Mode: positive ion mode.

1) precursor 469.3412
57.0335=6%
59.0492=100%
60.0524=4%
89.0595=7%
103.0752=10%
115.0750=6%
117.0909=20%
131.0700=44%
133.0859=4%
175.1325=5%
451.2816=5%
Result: Small ions: 89.0595 C4H9O2+, 59.0492 C3H7O+, 57.0335 C3H5O+. Ranked ion formulas (unconfirmed): C29H45N2O3+, score 0.30. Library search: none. RT = 19.7 min

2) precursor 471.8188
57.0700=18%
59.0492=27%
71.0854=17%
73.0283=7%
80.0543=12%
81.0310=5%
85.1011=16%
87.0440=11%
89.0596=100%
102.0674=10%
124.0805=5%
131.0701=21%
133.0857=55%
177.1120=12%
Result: Small ions: 89.0596 C4H9O2+, 87.0440 C4H7O2+, 85.1011 C6H13+, 73.0283 C3H5O2+, 71.0854 C5H11+, 59.0492 C3H7O+, 57.0700 C4H9+. Often a marker: 89.0596 (polyethylene glycol unit); isomers are possible. No formula scored well. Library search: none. RT = 19.7 min

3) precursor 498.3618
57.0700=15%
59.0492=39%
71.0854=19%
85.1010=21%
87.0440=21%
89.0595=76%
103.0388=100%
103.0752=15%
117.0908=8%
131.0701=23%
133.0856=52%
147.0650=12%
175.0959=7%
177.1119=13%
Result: [M+NH4]+ of C24H48O9; a weak lead is CCCCCCCCCCOCCOCCOCCOCCOCCOCCOCC(=O)O or something close to it. RT = 19.7 min.
Structure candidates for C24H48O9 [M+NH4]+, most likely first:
  CCCCCCCCCCOCCOCCOCCOCCOCCOCCOCC(=O)O (0.58)
  none of these (0.42)
Peak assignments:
  57.0700 C4H9+
  59.0492 C3H7O+
  71.0854 C5H11+
  85.1010 C6H13+
  87.0440 C4H7O2+
  89.0595 C4H9O2+
  103.0388 C4H7O3+
  103.0752 C5H11O2+
  117.0908 C6H13O2+
  131.0701 C6H11O3+
  133.0856 C6H13O3+
  147.0650 C6H11O4+
  175.0959 C8H15O4+
  177.1119 C8H17O4+

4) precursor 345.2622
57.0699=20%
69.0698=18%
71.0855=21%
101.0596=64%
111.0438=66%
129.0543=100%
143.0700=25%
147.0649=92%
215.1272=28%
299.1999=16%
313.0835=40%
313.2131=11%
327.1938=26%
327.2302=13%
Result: C19H37O5+; most likely C19H36O5 as [M+H]+. No structure assigned. RT = 19.8 min.
Peak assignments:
  57.0699 C4H9+
  69.0698 C5H9+
  71.0855 C5H11+
  101.0596 C5H9O2+
  111.0438 C6H7O2+
  129.0543 C6H9O3+
  143.0700 C7H11O3+
  147.0649 C6H11O4+ loss of C13H26O
  215.1272 C11H19O4+ loss of C8H18O

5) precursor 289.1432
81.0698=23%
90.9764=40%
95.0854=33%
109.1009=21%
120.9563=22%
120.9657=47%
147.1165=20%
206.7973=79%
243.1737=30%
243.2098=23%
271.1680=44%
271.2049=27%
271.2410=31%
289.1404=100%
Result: Small ions: 147.1165 C11H15+, 109.1009 C8H13+, 95.0854 C7H11+, 81.0698 C6H9+. No formula scored well. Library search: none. RT = 20.4 min

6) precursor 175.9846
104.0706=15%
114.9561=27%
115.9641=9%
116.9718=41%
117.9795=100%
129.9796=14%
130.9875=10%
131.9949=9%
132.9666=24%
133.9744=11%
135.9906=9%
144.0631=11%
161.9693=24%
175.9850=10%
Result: Reads as inorganic or metal-containing ion. RT = 20.4 min

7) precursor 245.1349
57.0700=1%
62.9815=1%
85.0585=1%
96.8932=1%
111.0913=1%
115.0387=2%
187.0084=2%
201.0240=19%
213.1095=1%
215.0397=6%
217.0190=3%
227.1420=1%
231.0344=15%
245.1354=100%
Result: Small ions: 57.0700 C4H9+. No formula scored well. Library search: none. RT = 21.6 min

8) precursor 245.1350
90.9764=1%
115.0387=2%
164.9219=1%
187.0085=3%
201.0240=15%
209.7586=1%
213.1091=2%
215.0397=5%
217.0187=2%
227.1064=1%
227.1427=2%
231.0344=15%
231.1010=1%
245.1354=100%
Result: Neutral losses: CH4O to 213.1091. No formula scored well. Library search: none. RT = 22.0 min

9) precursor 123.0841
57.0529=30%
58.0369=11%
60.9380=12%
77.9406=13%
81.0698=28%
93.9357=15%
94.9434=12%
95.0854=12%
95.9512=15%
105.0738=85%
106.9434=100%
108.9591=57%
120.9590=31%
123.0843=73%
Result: Reads as inorganic or metal-containing ion. This scan alone may not settle the call. RT = 22.5 min

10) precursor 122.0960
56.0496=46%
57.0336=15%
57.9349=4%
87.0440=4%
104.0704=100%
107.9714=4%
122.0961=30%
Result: Ion formula C8H12N+; adduct and structure open. RT = 22.6 min

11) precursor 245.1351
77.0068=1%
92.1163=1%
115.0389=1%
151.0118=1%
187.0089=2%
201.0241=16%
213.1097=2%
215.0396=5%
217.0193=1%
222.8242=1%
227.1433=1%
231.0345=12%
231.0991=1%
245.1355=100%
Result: Neutral losses: CH4O to 213.1097. No formula scored well. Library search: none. RT = 22.6 min

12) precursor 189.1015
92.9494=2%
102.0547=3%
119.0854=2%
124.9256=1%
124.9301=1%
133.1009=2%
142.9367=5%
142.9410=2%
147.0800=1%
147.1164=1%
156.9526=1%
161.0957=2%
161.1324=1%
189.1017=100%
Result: Tentative composition C11H13N2O+. The call may need more than this one scan. RT = 25.2 min

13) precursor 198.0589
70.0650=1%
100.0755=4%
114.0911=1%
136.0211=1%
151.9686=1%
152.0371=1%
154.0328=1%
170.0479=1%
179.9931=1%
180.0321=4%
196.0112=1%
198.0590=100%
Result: Tentative composition C6H13FNO3S+. RT = 26.0 min

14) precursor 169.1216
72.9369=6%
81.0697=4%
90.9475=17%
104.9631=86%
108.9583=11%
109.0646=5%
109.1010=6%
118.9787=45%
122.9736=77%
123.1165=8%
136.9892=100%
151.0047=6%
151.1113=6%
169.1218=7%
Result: C10H17O2+; most likely C10H16O2 as [M+H]+. No structure assigned. Some main peaks are unassigned, so the spectrum may be mixed. RT = 26.1 min

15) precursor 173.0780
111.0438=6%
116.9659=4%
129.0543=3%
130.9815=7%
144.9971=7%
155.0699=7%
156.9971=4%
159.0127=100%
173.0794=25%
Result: Tentative composition C6H14NaO4+. This ion alone may not settle the call. Some main peaks are unassigned, so the spectrum may be mixed. RT = 26.3 min

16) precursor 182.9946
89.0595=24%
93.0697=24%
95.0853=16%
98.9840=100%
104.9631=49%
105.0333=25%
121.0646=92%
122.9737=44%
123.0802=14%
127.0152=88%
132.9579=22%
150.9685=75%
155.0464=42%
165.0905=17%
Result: Reads as iron adduct ion (FeC3H11O5+). RT = 27.9 min

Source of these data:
Mass spectrometer: Q Exactive HF
Material: river surface water
Method: LC-HRMS Q Exactive HF, positive mode
Extract: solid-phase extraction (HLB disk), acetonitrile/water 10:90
Setting: river, Luxembourg monitoring
Study: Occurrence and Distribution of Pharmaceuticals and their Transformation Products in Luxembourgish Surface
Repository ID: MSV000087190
